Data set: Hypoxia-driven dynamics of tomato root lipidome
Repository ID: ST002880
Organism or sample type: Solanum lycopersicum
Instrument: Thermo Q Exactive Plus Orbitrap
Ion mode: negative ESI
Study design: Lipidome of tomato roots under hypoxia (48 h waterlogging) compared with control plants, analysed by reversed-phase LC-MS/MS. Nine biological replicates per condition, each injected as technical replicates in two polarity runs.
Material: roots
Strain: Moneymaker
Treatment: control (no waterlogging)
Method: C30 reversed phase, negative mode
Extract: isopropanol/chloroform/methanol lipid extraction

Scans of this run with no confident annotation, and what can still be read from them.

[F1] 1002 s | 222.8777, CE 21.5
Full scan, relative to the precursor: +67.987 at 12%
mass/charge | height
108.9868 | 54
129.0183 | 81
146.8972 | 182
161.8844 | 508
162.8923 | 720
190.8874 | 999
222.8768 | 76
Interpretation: Likely inorganic or metal-containing ion.

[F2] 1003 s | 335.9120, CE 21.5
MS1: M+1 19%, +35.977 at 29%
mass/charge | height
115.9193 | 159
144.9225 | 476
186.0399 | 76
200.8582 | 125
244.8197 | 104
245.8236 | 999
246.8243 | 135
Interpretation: Likely inorganic or metal-containing ion.

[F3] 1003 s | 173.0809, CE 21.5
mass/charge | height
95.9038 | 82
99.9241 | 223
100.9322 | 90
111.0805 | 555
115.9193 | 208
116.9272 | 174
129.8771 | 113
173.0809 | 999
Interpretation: Likely inorganic or metal-containing ion. This scan alone may not settle the call.

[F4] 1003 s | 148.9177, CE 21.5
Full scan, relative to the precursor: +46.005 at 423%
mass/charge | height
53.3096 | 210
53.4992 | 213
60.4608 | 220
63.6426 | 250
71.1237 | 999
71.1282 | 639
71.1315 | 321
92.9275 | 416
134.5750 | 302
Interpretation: Likely inorganic or metal-containing ion. This scan alone may not settle the call.

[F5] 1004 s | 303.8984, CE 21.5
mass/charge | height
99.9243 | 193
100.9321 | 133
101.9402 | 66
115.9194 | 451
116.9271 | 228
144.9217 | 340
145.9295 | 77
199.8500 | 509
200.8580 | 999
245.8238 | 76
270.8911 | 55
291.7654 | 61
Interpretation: Likely inorganic or metal-containing ion.

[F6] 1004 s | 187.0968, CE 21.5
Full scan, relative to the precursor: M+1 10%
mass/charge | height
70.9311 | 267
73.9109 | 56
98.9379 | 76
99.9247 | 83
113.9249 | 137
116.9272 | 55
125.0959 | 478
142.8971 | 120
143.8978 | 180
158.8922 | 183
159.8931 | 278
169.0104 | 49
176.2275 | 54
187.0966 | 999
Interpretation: Likely inorganic or metal-containing ion. This scan alone may not settle the call.

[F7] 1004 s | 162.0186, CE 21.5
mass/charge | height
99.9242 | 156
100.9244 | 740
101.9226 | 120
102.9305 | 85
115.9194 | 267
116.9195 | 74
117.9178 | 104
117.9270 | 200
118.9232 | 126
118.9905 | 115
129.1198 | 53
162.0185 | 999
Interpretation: Likely inorganic or metal-containing ion. The spectrum may be mixed.

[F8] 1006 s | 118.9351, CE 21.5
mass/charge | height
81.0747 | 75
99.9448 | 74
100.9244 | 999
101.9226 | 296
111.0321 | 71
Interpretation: Likely inorganic or metal-containing ion. The spectrum may be mixed.

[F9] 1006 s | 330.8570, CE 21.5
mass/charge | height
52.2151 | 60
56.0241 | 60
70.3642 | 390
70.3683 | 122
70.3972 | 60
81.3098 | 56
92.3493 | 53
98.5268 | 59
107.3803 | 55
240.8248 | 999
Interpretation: Likely inorganic or metal-containing ion. This scan alone may not settle the call.

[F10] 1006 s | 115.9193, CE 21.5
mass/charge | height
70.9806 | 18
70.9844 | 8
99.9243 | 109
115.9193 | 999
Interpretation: Likely inorganic or metal-containing ion. This scan alone may not settle the call.

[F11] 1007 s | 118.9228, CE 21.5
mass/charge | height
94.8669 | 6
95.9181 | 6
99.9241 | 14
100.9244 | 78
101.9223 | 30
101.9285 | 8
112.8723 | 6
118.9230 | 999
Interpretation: Likely inorganic or metal-containing ion.

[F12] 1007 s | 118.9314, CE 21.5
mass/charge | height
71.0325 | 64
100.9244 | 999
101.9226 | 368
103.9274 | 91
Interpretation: Likely inorganic or metal-containing ion. This scan alone may not settle the call. The spectrum may be mixed.

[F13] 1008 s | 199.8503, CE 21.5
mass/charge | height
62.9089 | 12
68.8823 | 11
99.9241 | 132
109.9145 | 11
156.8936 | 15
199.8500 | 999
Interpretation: Likely inorganic or metal-containing ion.

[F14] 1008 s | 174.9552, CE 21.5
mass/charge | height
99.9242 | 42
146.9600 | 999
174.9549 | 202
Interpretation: Likely inorganic or metal-containing ion. This scan alone may not settle the call.

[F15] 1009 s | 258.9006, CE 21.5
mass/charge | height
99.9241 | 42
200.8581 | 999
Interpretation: Likely inorganic or metal-containing ion. This scan alone may not settle the call.

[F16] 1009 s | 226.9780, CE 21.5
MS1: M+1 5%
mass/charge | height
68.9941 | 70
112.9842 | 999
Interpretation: Likely inorganic or metal-containing ion. This scan alone may not settle the call.

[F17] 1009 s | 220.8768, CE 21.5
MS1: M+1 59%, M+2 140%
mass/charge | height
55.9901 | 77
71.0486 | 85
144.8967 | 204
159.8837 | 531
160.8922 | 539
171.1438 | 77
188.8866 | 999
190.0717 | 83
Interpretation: Likely inorganic or metal-containing ion.

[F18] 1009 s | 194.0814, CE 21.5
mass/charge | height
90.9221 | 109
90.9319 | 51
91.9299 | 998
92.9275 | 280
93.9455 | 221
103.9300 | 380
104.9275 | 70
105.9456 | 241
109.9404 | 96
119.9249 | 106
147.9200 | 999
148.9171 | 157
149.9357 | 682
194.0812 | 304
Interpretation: Likely inorganic or metal-containing ion. The spectrum may be mixed.

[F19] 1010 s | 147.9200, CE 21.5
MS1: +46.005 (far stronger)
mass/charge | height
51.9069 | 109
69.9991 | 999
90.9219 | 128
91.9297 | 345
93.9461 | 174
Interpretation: Likely inorganic or metal-containing ion.

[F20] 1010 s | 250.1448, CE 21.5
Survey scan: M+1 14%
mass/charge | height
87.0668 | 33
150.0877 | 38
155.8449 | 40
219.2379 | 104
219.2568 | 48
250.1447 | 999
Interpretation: Likely inorganic or metal-containing ion. This scan alone may not settle the call.

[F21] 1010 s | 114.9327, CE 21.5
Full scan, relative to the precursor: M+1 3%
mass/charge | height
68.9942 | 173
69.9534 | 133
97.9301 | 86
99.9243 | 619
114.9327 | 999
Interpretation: Likely inorganic or metal-containing ion. This scan alone may not settle the call.

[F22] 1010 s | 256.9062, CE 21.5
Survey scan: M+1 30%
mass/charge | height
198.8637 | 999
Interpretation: Likely inorganic or metal-containing ion.

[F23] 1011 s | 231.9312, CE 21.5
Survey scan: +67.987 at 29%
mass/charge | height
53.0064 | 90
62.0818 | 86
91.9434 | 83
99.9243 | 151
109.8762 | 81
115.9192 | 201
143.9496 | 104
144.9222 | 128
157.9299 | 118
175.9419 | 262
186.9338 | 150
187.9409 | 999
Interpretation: Likely inorganic or metal-containing ion.

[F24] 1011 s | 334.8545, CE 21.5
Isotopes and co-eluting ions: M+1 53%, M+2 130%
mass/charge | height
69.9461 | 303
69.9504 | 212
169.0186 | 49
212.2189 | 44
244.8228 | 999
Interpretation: Likely inorganic or metal-containing ion.

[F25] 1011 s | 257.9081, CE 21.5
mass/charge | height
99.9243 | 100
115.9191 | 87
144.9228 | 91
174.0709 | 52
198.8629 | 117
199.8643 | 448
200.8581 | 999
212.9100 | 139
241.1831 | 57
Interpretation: Likely inorganic or metal-containing ion.

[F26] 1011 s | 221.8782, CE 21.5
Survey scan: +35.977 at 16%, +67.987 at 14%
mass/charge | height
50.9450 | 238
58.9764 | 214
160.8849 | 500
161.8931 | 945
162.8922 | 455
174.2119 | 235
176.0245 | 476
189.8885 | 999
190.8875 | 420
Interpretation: Likely inorganic or metal-containing ion.

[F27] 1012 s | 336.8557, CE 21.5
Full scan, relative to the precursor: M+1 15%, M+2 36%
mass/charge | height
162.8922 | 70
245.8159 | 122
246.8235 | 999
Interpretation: Likely inorganic or metal-containing ion.

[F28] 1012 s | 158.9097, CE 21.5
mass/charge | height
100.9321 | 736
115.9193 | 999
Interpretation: Likely inorganic or metal-containing ion. The spectrum may be mixed.

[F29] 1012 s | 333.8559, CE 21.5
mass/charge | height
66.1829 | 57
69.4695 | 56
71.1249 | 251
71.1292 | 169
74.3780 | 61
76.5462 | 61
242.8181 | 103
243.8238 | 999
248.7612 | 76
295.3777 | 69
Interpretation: Likely inorganic or metal-containing ion. This scan alone may not settle the call.
